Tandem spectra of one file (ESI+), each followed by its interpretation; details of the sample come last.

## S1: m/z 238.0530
peaks = [(58.0657, 19, "C3H8N+ (loss of C8H4O3S)"), (69.0702, 28, "C5H9+ (loss of C6H3NO3S)"), (70.0655, 30, "C4H8N+ (loss of C7H4O3S)"), (72.0810, 26), (79.0543, 20, "C6H7+ (loss of C5H5NO3S)"), (81.0701, 16, "C6H9+ (loss of C5H3NO3S)"), (84.0809, 82), (86.0965, 25), (89.0597, 27), (91.0545, 15, "C7H7+ (loss of C4H5NO3S)"), (93.0700, 21, "C7H9+ (loss of C4H3NO3S)"), (107.0493, 19, "C7H7O+ (loss of C4H5NO2S)"), (107.0857, 19, "C8H11+ (loss of C3HNO3S)"), (117.0697, 15, "C9H9+ (loss of C2H3NO3S)"), (120.0808, 100, "C8H10N+ (loss of C3H2O3S)"), (121.0650, 47, "C8H9O+ (loss of C3H3NO2S)"), (123.0807, 16, "C8H11O+ (loss of C3HNO2S)"), (134.0966, 28, "C9H12N+ (loss of C2O3S)"), (135.0806, 25, "C9H11O+ (loss of C2HNO2S)"), (149.0598, 15, "C9H9O2+ (loss of C2H3NOS)"), (149.0964, 17), (160.0793, 18), (163.0752, 18, "C10H11O2+ (loss of CHNOS)"), (192.0484, 29, "C10H10NOS+ (loss of CH2O2)"), (193.0494, 36), (212.0560, 16), (222.0399, 43), (238.0527, 100, "C11H12NO3S+ precursor")]
-> Best ion formula, uncertain: C11H12NO3S+. This ion alone may not settle the call. tR 98 s.

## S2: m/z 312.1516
peaks = [(70.0655, 100, "C4H8N+"), (72.0811, 27, "C4H10N+"), (82.0654, 17, "C5H8N+"), (84.0447, 15, "C4H6NO+"), (84.0810, 84, "C5H10N+"), (86.0965, 36, "C5H12N+"), (110.0713, 42, "C5H8N3+"), (116.0707, 40, "C5H10NO2+ (loss of C7H13N2NaO3)"), (120.0809, 21, "C8H10N+ (loss of C4H13N2NaO5)"), (122.0713, 17, "C6H8N3+ (loss of C6H15NaO5)"), (123.0793, 21, "C6H9N3+•"), (124.0869, 19, "C6H10N3+ (loss of C6H13NaO5)"), (125.0711, 25, "C6H9N2O+ (loss of C6H14NNaO4)"), (128.0708, 26, "C6H10NO2+ (loss of C6H13N2NaO3)"), (130.0865, 29, "C6H12NO2+ (loss of C6H11N2NaO3)"), (136.0759, 18, "C8H10NO+ (loss of C4H13N2NaO4)"), (156.0768, 32, "C6H10N3O2+ (loss of C6H13NaO3)"), (169.1340, 34, "C9H17N2O+ (loss of C3H6NNaO4)"), (189.1022, 18, "C11H13N2O+ (loss of CH10NNaO4)"), (197.1284, 15, "C10H17N2O2+ (loss of C2H6NNaO3)"), (206.1292, 52, "C11H16N3O+ (loss of CH7NaO4)"), (207.1133, 37, "C11H15N2O2+ (loss of CH8NNaO3)"), (250.1068, 25), (252.1342, 80, "C12H18N3O3+ (loss of H5NaO2)"), (270.1449, 18, "C12H20N3O4+ (loss of H3NaO)"), (285.0284, 19), (294.1468, 33), (312.1513, 64, "C12H23N3NaO5+ precursor")]
-> C12H23N3NaO5+; most likely C12H23N3O5 as [M+Na]+. No structure assigned. This ion alone may not settle the call. tR 44 s.

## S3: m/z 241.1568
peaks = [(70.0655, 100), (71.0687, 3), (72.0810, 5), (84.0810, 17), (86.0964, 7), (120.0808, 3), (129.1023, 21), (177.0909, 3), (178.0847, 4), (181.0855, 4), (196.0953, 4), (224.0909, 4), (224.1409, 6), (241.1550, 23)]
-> Fragments with one fitting formula: 84.0810 C5H10N+, 72.0810 C4H10N+, 70.0655 C4H8N+. Often a marker: 84.0810 (lysine or pipecolate immonium), 70.0655 (proline immonium); isomers are possible. tR 98 s.

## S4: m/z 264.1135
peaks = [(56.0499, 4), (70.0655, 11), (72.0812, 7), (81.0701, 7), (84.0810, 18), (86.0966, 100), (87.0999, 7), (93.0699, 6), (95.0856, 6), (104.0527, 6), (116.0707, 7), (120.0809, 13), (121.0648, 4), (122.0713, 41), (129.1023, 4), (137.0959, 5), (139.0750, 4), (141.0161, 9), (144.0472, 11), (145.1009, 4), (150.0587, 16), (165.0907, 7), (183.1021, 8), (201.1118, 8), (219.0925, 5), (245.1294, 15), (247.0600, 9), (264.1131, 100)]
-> Fragments with one fitting formula: 120.0809 C8H10N+, 95.0856 C7H11+, 93.0699 C7H9+, 86.0966 C5H12N+, 84.0810 C5H10N+, 81.0701 C6H9+, 72.0812 C4H10N+, 70.0655 C4H8N+. Often a marker: 86.0966 (leucine or isoleucine immonium), 84.0810 (lysine or pipecolate immonium); isomers are possible. Candidate ion formulas, none certain: C16H14N3O+ 0.35. tR 126 s.

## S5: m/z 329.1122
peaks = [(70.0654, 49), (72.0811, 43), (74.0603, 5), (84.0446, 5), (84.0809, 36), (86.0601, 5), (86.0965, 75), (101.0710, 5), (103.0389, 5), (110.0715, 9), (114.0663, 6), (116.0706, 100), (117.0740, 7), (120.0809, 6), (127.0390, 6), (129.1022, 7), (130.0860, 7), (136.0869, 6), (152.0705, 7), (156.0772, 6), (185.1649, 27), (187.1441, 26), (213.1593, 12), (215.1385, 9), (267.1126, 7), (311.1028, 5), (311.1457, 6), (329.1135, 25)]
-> Fragments with one fitting formula: 120.0809 C8H10N+, 116.0706 C5H10NO2+, 103.0389 C4H7O3+, 101.0710 C4H9N2O+, 86.0965 C5H12N+, 86.0601 C4H8NO+, 84.0809 C5H10N+, 84.0446 C4H6NO+, 72.0811 C4H10N+, 70.0654 C4H8N+. Often a marker: 86.0965 (leucine or isoleucine immonium), 84.0809 (lysine or pipecolate immonium), 70.0654 (proline immonium); isomers are possible. tR 95 s.

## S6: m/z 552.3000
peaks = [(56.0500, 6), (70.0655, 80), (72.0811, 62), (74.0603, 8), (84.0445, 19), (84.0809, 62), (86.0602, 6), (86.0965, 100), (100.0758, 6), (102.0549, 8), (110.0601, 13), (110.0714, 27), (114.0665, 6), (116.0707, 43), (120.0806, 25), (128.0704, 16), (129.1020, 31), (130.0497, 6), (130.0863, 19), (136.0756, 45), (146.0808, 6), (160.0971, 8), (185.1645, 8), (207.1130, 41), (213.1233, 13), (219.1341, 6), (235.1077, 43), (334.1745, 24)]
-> Fragments with one fitting formula: 146.0808 C6H12NO3+, 130.0497 C5H8NO3+, 120.0806 C8H10N+, 116.0707 C5H10NO2+, 102.0549 C4H8NO2+, 86.0965 C5H12N+, 86.0602 C4H8NO+, 84.0809 C5H10N+, 84.0445 C4H6NO+, 74.0603 C3H8NO+, 72.0811 C4H10N+, 70.0655 C4H8N+, 56.0500 C3H6N+. Often a marker: 120.0806 (phenylalanine immonium), 86.0965 (leucine or isoleucine immonium), 84.0809 (lysine or pipecolate immonium); isomers are possible. tR 124 s.

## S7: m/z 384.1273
peaks = [(70.0654, 10, "C4H8N+"), (72.0811, 4, "C4H10N+"), (84.0809, 10, "C5H10N+"), (85.0285, 14, "C4H5O2+"), (86.0965, 11, "C5H12N+"), (97.0284, 5, "C5H5O2+"), (110.0714, 3), (116.0706, 5, "C5H10NO2+"), (127.0392, 4, "C6H7O3+"), (129.1021, 4), (132.0655, 5, "C5H10NO3+"), (162.0550, 100, "C9H8NO2+"), (163.0587, 10), (190.0498, 41, "C10H8NO3+ (loss of C7H14O6)"), (191.0534, 5), (204.0656, 4, "C11H10NO3+ (loss of C6H12O6)"), (222.0762, 48, "C11H12NO4+ (loss of C6H10O5)"), (223.0797, 6)]
-> C17H22NO9+; most likely C17H21NO9 as [M+H]+. No structure assigned. tR 120 s.

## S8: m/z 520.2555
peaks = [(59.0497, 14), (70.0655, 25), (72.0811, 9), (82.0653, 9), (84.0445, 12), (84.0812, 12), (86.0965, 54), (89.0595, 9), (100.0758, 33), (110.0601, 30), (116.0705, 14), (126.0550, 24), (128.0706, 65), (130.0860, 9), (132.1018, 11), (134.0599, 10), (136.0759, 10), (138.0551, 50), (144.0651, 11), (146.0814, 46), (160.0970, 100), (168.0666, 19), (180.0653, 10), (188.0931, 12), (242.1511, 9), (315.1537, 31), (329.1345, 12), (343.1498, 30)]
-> Fragments with one fitting formula: 146.0814 C6H12NO3+, 144.0651 C6H10NO3+, 116.0705 C5H10NO2+, 89.0595 C4H9O2+, 86.0965 C5H12N+, 84.0812 C5H10N+, 84.0445 C4H6NO+, 82.0653 C5H8N+, 72.0811 C4H10N+, 70.0655 C4H8N+, 59.0497 C3H7O+. Often a marker: 86.0965 (leucine or isoleucine immonium), 70.0655 (proline immonium); isomers are possible. tR 67 s.

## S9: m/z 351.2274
peaks = [(70.0655, 25, "C4H8N+"), (72.0810, 16, "C4H10N+"), (74.0604, 6, "C3H8NO+"), (84.0446, 8, "C4H6NO+"), (84.0810, 100, "C5H10N+"), (86.0601, 3), (86.0966, 25, "C5H12N+"), (102.0550, 3), (110.0714, 9), (114.0662, 9), (116.0705, 11, "C5H10NO2+"), (120.0808, 19, "C8H10N+"), (128.0704, 7, "C6H10NO2+"), (129.1026, 9, "C6H13N2O+"), (130.0862, 35, "C6H12NO2+"), (136.0757, 7, "C8H10NO+"), (159.0762, 6, "C6H11N2O3+ (loss of C13H20O)"), (162.0554, 7, "C9H8NO2+ (loss of C10H23NO2)"), (166.0865, 11, "C9H12NO2+ (loss of C10H19NO2)"), (187.0704, 4, "C7H11N2O4+ (loss of C12H20)"), (204.1383, 22, "C13H18NO+ (loss of C6H13NO3)"), (222.1492, 54, "C13H20NO2+ (loss of C6H11NO2)"), (223.1521, 9), (239.1391, 5, "C12H19N2O3+ (loss of C7H12O)"), (271.0605, 7), (306.2065, 5, "C18H28NO3+ (loss of CH3NO)"), (333.1464, 7), (351.2289, 45, "C19H31N2O4+ precursor")]
-> Best ion formula, uncertain: C19H31N2O4+. This scan alone may not settle the call. tR 89 s.

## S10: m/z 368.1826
peaks = [(69.0339, 24, "C4H5O+"), (70.0654, 68, "C4H8N+"), (72.0810, 36, "C4H10N+"), (74.0604, 32, "C3H8NO+"), (84.0444, 26, "C4H6NO+"), (84.0809, 100, "C5H10N+"), (86.0965, 60, "C5H12N+"), (110.0714, 24, "C5H8N3+"), (116.0705, 49, "C5H10NO2+"), (120.0807, 40, "C8H10N+"), (129.1024, 22, "C6H13N2O+"), (130.0864, 82, "C6H12NO2+"), (157.0973, 21, "C7H13N2O2+"), (162.0555, 23, "C9H8NO2+"), (164.0703, 37, "C9H10NO2+"), (166.0860, 30, "C9H12NO2+"), (175.1080, 44, "C7H15N2O3+ (loss of C10H11NO3)"), (177.0783, 56, "C10H11NO2+•"), (180.0656, 35, "C9H10NO3+ (loss of C8H16N2O3)"), (182.0809, 44, "C9H12NO3+ (loss of C8H14N2O3)"), (198.0768, 38, "C9H12NO4+ (loss of C8H14N2O2)"), (203.1032, 36, "C8H15N2O4+ (loss of C9H11NO2)"), (214.0863, 21), (220.0615, 36, "C11H10NO4+ (loss of C6H16N2O2)"), (281.1488, 36, "C14H21N2O4+ (loss of C3H5NO2)"), (286.0701, 27), (288.0864, 33), (332.0766, 26)]
-> C17H26N3O6+; most likely C17H25N3O6 as [M+H]+. No structure assigned. This scan alone may not settle the call. tR 92 s.
Chance of each structure for C17H25N3O6 [M+H]+: Thr-Thr-Phe, CC(O)C(N)C(=O)NC(C(=O)NC(Cc1ccccc1)C(=O)O)C(C)O 47%; none of these 53%

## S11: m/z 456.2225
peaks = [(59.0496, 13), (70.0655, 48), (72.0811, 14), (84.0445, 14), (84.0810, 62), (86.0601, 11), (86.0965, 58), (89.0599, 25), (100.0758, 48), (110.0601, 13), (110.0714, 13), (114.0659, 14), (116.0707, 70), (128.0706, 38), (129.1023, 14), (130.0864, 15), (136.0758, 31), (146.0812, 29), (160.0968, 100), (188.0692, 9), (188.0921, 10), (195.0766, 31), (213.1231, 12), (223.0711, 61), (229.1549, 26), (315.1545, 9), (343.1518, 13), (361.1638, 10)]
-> Fragments with one fitting formula: 146.0812 C6H12NO3+, 116.0707 C5H10NO2+, 89.0599 C4H9O2+, 86.0965 C5H12N+, 86.0601 C4H8NO+, 84.0810 C5H10N+, 84.0445 C4H6NO+, 72.0811 C4H10N+, 70.0655 C4H8N+, 59.0496 C3H7O+. Often a marker: 89.0599 (polyethylene glycol unit), 86.0965 (leucine or isoleucine immonium), 84.0810 (lysine or pipecolate immonium); isomers are possible. tR 58 s.

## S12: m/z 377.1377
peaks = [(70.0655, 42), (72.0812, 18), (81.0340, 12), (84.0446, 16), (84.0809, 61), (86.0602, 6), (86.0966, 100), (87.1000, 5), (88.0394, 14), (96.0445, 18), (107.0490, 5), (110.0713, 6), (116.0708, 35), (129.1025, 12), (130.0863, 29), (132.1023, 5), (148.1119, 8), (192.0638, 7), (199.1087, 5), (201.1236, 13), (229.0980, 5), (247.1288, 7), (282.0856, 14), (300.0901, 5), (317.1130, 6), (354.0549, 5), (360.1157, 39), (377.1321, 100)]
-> Fragments with one fitting formula: 148.1119 C10H14N+, 132.1023 C6H14NO2+, 116.0708 C5H10NO2+, 88.0394 C3H6NO2+, 86.0966 C5H12N+, 86.0602 C4H8NO+, 84.0809 C5H10N+, 84.0446 C4H6NO+, 81.0340 C5H5O+, 72.0812 C4H10N+, 70.0655 C4H8N+. Often a marker: 86.0966 (leucine or isoleucine immonium), 84.0809 (lysine or pipecolate immonium), 84.0446 (glutamate or glutamine fragment); isomers are possible. Candidate ion formulas, none certain: C15H25N2O7S+ 0.12. tR 44 s.

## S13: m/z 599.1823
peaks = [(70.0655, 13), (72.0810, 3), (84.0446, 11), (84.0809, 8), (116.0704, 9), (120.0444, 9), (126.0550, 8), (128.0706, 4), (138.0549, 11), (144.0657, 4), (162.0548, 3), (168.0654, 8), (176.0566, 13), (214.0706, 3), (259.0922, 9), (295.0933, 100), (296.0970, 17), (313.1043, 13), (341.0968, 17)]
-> Fragments with one fitting formula: 116.0704 C5H10NO2+, 84.0809 C5H10N+, 84.0446 C4H6NO+, 70.0655 C4H8N+. tR 89 s.

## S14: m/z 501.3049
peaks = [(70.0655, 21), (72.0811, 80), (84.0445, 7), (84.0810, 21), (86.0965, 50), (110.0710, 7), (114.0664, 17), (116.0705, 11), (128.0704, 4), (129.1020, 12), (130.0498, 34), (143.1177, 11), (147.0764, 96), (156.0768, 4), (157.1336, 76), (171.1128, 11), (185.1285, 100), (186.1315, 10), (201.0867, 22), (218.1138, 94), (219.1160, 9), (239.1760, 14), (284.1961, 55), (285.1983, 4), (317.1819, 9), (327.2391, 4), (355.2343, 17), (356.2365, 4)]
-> Fragments with one fitting formula: 130.0498 C5H8NO3+, 116.0705 C5H10NO2+, 110.0710 C5H8N3+, 86.0965 C5H12N+, 84.0810 C5H10N+, 84.0445 C4H6NO+, 72.0811 C4H10N+, 70.0655 C4H8N+. Often a marker: 86.0965 (leucine or isoleucine immonium), 84.0810 (lysine or pipecolate immonium), 70.0655 (proline immonium); isomers are possible. tR 90 s.

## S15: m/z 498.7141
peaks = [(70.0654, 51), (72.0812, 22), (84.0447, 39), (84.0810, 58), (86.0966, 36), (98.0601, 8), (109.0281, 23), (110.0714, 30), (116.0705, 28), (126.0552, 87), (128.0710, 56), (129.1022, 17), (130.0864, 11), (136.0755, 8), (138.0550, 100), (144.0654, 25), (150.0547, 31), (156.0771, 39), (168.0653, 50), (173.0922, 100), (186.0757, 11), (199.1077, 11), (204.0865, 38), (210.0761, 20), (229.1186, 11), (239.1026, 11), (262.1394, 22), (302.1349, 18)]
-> Fragments with one fitting formula: 144.0654 C6H10NO3+, 128.0710 C6H10NO2+, 116.0705 C5H10NO2+, 86.0966 C5H12N+, 84.0810 C5H10N+, 84.0447 C4H6NO+, 72.0812 C4H10N+, 70.0654 C4H8N+. Often a marker: 84.0810 (lysine or pipecolate immonium), 84.0447 (glutamate or glutamine fragment), 70.0654 (proline immonium); isomers are possible. tR 85 s.

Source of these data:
Sample origin: Mus musculus
Instrument: Q Exactive
Study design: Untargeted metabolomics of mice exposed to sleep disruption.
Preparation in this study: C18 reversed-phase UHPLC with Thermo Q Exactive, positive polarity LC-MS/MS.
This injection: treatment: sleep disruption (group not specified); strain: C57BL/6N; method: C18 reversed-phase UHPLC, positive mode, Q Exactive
Study: ONR MouseStudy
